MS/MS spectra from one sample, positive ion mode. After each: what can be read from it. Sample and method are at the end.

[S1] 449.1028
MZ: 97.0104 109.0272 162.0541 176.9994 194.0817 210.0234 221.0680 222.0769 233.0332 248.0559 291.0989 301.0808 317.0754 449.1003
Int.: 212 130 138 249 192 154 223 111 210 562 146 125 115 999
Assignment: Ion C20H21N2O8S+, likely [M+H]+ of C20H20N2O8S; structure open. A better scan would help confirm this. RT = 257 s.
Fragment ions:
  449.1003: C20H21N2O8S+ precursor
  301.0808: C15H13N2O5+ (loss of C5H8O3S)
  248.0559: C12H10NO5+
  222.0769: C11H12NO4+
  221.0680: C11H11NO4+•
  210.0234: C5H8NO8+
  194.0817: C10H12NO3+
  176.9994: C9H5O2S+
  162.0541: C9H8NO2+
  109.0272: C6H5O2+
  97.0104: C5H5S+
Possible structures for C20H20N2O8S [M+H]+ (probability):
  Aspergillazine A, COc1ccc2cc(NC(=O)C34CC5(O)C(C=CC(O)C5ON3)S4)c(=O)oc2c1OC, p=0.24
  COc1ccc2cc(NC(=O)C3=NOC4C(O)C=CC(S)C4(O)C3)c(=O)oc2c1OC, p=0.09
  none of these, p=0.67

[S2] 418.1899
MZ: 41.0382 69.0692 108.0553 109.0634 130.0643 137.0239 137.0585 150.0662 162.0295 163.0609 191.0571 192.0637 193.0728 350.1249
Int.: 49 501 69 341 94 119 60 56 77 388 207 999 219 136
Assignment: [M+H]+ of C23H23N5O3, probably C=CC(C)(C)C12CC3C(=O)NC(=Cc4c[nH]cn4)C(=O)N3C1N(C=O)c1ccccc12. Likely class: Indoles and derivatives. RT = 272 s.
Fragment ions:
  350.1249: C18H16N5O3+ (loss of C5H8)
  163.0609: C7H7N4O+
  162.0295: C7H4N3O2+
  150.0662: C7H8N3O+
  137.0585: C8H9O2+
  137.0239: C7H5O3+
  130.0643: C9H8N+
  108.0553: C5H6N3+
  69.0692: C5H9+
  41.0382: C3H5+
Possible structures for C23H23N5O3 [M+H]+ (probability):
  C=CC(C)(C)C12CC3C(=O)NC(=Cc4c[nH]cn4)C(=O)N3C1N(C=O)c1ccccc12, p=0.73
  none of these, p=0.27

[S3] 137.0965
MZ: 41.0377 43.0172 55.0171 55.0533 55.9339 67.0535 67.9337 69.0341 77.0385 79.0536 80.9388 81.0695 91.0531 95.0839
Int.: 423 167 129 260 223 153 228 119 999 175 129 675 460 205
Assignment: Ion C9H13O+, likely [M+H]+ of C9H12O; structure open. RT = 238 s.
Fragment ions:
  91.0531: C7H7+ (loss of C2H6O)
  81.0695: C6H9+ (loss of C3H4O)
  79.0536: C6H7+ (loss of C3H6O)
  77.0385: C6H5+ (loss of C3H8O)
  69.0341: C4H5O+ (loss of C5H8)
  67.0535: C5H7+ (loss of C4H6O)
  55.0533: C4H7+ (loss of C5H6O)
  55.0171: C3H3O+ (loss of C6H10)
  43.0172: C2H3O+ (loss of C7H10)
  41.0377: C3H5+ (loss of C6H8O)

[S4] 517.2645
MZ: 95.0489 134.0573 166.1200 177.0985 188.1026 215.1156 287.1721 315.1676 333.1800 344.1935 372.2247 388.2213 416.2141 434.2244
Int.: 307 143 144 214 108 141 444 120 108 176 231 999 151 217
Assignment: Tentative composition C24H38N4NaO7+. RT = 266 s.
Fragment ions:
  166.1200: C8H17NNaO+
  134.0573: C6H9NNaO+
  95.0489: C6H7O+

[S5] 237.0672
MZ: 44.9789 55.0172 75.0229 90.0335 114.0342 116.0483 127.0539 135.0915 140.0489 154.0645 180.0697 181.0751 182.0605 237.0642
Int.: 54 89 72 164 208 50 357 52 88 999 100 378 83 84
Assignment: Ion C14H9N2O2+, likely [M+H]+ of C14H8N2O2; structure open. RT = 266 s.
Fragment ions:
  237.0642: C14H9N2O2+ precursor
  182.0605: C12H8NO+ (loss of C2HNO)
  181.0751: C12H9N2+ (loss of C2O2)
  154.0645: C11H8N+ (loss of C3HNO2)
  140.0489: C10H6N+ (loss of C4H3NO2)
  127.0539: C10H7+ (loss of C4H2N2O2)
  116.0483: C8H6N+ (loss of C6H3NO2)
  90.0335: C6H4N+ (loss of C8H5NO2)
  55.0172: C3H3O+ (loss of C11H6N2O)
Possible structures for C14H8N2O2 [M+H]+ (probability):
  indazolo[2,3-a][3,1]benzoxazin-5-one, O=c1oc2c3ccccc3nn2c2ccccc12, p=0.19
  Quinolactacide, O=C1c2c([nH]c3ccccc3c2=O)-c2cccn21, p=0.15
  none of these, p=0.66

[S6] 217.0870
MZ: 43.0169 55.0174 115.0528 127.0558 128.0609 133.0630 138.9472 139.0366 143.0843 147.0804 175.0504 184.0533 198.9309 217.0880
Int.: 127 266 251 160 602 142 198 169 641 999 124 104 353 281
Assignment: Tentative composition C13H13O3+. RT = 225 s.
Fragment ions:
  147.0804: C10H11O+ (loss of C3H2O2)
  143.0843: C11H11+ (loss of C2H2O3)
  128.0609: C10H8+•
  115.0528: C9H7+ (loss of C4H6O3)
  55.0174: C3H3O+ (loss of C10H10O2)
  43.0169: C2H3O+ (loss of C11H10O2)
Possible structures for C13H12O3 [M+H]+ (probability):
  5-OH-3-methylnaphtho[2-3-c]furan-4(9H)-one, Cc1occ2c1C(=O)C1C(O)=CC=CC1C2, p=0.20
  Euparin, C=C(C)c1cc2cc(C(C)=O)c(O)cc2o1, p=0.10
  none of these, p=0.70

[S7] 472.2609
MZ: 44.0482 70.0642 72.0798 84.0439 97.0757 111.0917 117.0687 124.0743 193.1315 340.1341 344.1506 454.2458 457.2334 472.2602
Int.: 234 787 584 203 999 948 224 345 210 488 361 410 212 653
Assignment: Tentative composition C29H34N3O3+. RT = 232 s.
Fragment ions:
  472.2602: C29H34N3O3+ precursor
  457.2334: C28H31N3O3+•
  454.2458: C29H32N3O2+ (loss of H2O)
  344.1506: C22H20N2O2+•
  340.1341: C23H18NO2+ (loss of C6H16N2O)
  193.1315: C11H17N2O+
  124.0743: C7H10NO+
  117.0687: C9H9+
  111.0917: C6H11N2+
  97.0757: C5H9N2+
  84.0439: C4H6NO+
  72.0798: C4H10N+
  70.0642: C4H8N+
  44.0482: C2H6N+
Possible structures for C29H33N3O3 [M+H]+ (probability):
  Cc1ccc(OCCN2CCN(CC(O)CON=C3c4ccccc4-c4ccccc43)CC2)cc1, p=0.14
  none of these, p=0.86

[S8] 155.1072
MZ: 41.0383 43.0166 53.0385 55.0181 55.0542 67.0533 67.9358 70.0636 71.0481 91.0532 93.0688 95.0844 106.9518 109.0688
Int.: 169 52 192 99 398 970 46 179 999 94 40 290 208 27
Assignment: Precursor loses C2H4O2 to 95.0844. By mass alone: 55.0542 C4H7+, 55.0181 C3H3O+, 53.0385 C4H5+, 43.0166 C2H3O+, 41.0383 C3H5+. RT = 238 s

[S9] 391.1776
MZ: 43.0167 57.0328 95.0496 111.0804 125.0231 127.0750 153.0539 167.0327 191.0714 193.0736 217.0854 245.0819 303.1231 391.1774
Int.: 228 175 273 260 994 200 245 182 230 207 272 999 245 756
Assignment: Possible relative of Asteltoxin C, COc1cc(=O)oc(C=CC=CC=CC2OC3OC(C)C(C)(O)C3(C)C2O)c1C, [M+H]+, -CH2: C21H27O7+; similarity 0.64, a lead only. Candidate ion formulas, none certain: C22H23N4O3+ 0.23. By mass alone: 95.0496 C6H7O+, 57.0328 C3H5O+, 43.0167 C2H3O+. RT = 279 s

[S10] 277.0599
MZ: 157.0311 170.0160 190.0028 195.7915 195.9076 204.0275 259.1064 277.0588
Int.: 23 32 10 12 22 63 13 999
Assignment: Ion formula C14H10N2NaO3+; adduct and structure open. Another ion of the same compound would help confirm this. RT = 270 s

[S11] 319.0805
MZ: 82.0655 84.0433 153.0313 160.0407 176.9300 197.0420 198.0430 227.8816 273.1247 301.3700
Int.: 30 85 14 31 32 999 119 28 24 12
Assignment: No annotation. RT = 209 s

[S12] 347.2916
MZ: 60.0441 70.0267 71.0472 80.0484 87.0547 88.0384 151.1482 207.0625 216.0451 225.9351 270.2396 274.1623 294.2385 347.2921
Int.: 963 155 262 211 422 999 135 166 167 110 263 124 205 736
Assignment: Ion C18H39N2O4+, likely [M+H]+ of C18H38N2O4; structure open. RT = 255 s.
Fragment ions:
  347.2921: C18H39N2O4+ precursor
  151.1482: C11H19+ (loss of C7H20N2O4)
  88.0384: C3H6NO2+
  87.0547: C3H7N2O+
  80.0484: C5H6N+
  60.0441: C2H6NO+

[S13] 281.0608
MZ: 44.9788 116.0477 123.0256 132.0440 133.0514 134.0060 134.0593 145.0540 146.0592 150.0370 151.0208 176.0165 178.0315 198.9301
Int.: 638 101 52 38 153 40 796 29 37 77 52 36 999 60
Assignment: Ion C12H13N2O4S+, likely [M+H]+ of C12H12N2O4S; structure open. RT = 239 s.
Fragment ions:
  178.0315: C9H8NOS+ (loss of C3H5NO3)
  151.0208: C8H7OS+ (loss of C4H6N2O3)
  150.0370: C8H8NS+ (loss of C4H5NO4)
  134.0593: C8H8NO+ (loss of C4H5NO3S)
  134.0060: C7H4NS+ (loss of C5H9NO4)
  133.0514: C8H7NO+•
  123.0256: C7H7S+ (loss of C5H6N2O4)
  44.9788: CHS+

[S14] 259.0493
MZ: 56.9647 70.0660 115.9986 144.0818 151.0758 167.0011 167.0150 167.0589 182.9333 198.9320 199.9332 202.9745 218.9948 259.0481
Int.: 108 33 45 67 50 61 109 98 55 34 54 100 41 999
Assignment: Ion formula C14H8N2NaO2+; adduct and structure open. Another ion of the same compound would help confirm this. RT = 211 s

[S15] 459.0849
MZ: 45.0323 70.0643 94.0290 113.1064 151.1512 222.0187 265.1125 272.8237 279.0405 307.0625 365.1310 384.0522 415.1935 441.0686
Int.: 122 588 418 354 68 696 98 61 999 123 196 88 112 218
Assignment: Candidate ion formulas, none certain: C19H20N2NaO8S+ 0.08. Precursor loses H2O to 441.0686. By mass alone: 113.1064 C6H13N2+, 70.0643 C4H8N+, 45.0323 C2H5O+. Possible markers: 70.0643 (proline immonium). RT = 232 s

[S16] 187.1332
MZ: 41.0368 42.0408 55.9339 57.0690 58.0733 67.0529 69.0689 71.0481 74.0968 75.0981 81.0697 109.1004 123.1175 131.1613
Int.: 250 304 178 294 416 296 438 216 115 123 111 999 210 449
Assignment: Ion C10H19O3+, likely [M+H]+ of C10H18O3; structure open. A better scan would help confirm this. RT = 276 s.
Fragment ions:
  123.1175: C9H15+ (loss of CH2O2 + H2O)
  109.1004: C8H13+ (loss of C2H6O3)
  81.0697: C6H9+ (loss of C4H10O3)
  71.0481: C4H7O+ (loss of C6H12O2)
  69.0689: C5H9+ (loss of C5H10O3)
  67.0529: C5H7+ (loss of C5H12O3)
  57.0690: C4H9+ (loss of C6H10O3)

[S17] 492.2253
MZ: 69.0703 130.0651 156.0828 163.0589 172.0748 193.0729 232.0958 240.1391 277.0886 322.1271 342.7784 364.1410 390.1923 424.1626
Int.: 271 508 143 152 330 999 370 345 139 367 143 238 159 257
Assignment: By mass alone: 130.0651 C9H8N+, 69.0703 C5H9+. Possible markers: 130.0651 (indole methylene). RT = 244 s

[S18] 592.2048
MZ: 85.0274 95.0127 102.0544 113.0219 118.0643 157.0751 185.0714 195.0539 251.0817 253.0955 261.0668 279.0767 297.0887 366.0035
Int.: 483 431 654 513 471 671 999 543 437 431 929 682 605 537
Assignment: By mass alone: 157.0751 C10H9N2+, 118.0643 C8H8N+, 102.0544 C4H8NO2+, 95.0127 C5H3O2+. RT = 236 s

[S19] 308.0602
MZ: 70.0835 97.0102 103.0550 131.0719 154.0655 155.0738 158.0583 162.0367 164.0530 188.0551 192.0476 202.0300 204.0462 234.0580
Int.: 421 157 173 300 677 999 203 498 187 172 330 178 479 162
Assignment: Tentative composition C14H14NO5S+. RT = 229 s.
Fragment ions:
  234.0580: C12H12NO2S+ (loss of C2H2O3)
  204.0462: C11H10NOS+ (loss of C3H4O4)
  202.0300: C11H8NOS+ (loss of C3H6O4)
  192.0476: C10H10NOS+ (loss of C4H4O4)
  188.0551: C7H10NO5+ (loss of C7H4S)
  164.0530: C9H10NS+ (loss of C5H4O5)
  162.0367: C9H8NS+ (loss of C5H6O5)
  158.0583: C10H8NO+ (loss of C4H6O4S)
  154.0655: C11H8N+ (loss of C3H6O5S)
  131.0719: C9H9N+•
  103.0550: C8H7+
  97.0102: C5H5S+

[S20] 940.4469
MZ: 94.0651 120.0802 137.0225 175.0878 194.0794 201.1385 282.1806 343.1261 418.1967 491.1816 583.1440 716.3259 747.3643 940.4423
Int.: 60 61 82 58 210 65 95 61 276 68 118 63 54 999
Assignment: By mass alone: 120.0802 C8H10N+, 94.0651 C6H8N+. Possible markers: 120.0802 (phenylalanine immonium). RT = 281 s

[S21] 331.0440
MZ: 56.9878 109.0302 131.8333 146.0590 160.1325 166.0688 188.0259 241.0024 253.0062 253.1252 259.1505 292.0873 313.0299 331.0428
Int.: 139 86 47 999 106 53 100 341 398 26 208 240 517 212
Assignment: Tentative composition C14H12NaO8+. A better scan would help confirm this. Some main peaks are unassigned, so the spectrum may be mixed. RT = 206 s

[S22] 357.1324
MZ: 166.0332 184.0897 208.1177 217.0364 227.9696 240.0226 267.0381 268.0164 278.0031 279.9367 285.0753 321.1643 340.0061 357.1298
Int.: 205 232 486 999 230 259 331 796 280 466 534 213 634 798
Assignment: Tentative composition C18H22NaO6+. Another ion of the same compound would help confirm this. Some main peaks are unassigned, so the spectrum may be mixed. RT = 261 s

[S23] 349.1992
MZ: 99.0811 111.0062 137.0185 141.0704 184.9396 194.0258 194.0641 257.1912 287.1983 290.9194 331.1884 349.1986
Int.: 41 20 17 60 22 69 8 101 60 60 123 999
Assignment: By mass alone: 141.0704 C11H9+, 99.0811 C6H11O+. RT = 283 s

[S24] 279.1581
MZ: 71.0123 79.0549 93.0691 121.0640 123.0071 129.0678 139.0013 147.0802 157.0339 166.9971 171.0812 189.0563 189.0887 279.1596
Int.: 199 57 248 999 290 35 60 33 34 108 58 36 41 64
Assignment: By mass alone: 93.0691 C7H9+, 79.0549 C6H7+, 71.0123 C3H3O2+. RT = 279 s

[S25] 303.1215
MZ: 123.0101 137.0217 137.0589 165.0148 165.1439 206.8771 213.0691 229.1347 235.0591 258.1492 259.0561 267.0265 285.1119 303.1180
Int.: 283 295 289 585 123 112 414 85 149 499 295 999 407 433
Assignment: Tentative composition C15H20NaO5+. RT = 242 s

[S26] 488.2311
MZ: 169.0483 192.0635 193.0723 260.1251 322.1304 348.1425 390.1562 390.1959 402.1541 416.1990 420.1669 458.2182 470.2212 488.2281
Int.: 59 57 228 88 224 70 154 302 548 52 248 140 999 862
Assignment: Precursor loses CH2O to 458.2182, C5H8 to 420.1669. RT = 263 s

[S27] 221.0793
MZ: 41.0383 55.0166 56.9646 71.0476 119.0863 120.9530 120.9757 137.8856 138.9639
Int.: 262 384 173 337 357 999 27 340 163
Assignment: By mass alone: 119.0863 C9H11+, 55.0166 C3H3O+, 41.0383 C3H5+. RT = 248 s

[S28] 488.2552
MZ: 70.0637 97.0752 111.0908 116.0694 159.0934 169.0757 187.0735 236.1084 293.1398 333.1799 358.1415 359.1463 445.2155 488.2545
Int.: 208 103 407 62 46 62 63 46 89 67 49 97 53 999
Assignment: Candidate ion formulas, none certain: C27H33F3N3O2+ 0.14; C23H39ClN3O6+ 0.11. By mass alone: 116.0694 C5H10NO2+, 70.0637 C4H8N+. Possible markers: 70.0637 (proline immonium). RT = 222 s

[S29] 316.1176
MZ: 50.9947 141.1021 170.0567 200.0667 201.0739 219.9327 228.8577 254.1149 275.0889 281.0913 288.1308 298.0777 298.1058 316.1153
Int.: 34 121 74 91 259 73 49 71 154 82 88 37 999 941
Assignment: Ion C15H19NNaO5+, likely [M+Na]+ of C15H19NO5; structure open. Another ion of the same compound would help confirm this. RT = 228 s.
Fragment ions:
  316.1153: C15H19NNaO5+ precursor
  298.1058: C15H17NNaO4+ (loss of H2O)
  254.1149: C14H17NNaO2+ (loss of CH2O3)
  200.0667: C10H11NNaO2+ (loss of C5H8O3)
  170.0567: C9H9NNaO+ (loss of C6H10O4)

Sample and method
Listed for the study as a whole: Aspergillus parvulus, Aspergillus christenseniae, Talaromyces islandicus, Penicillium cf. griseofulvum
Instrument: 6545 Q-TOF LC/MS
Title: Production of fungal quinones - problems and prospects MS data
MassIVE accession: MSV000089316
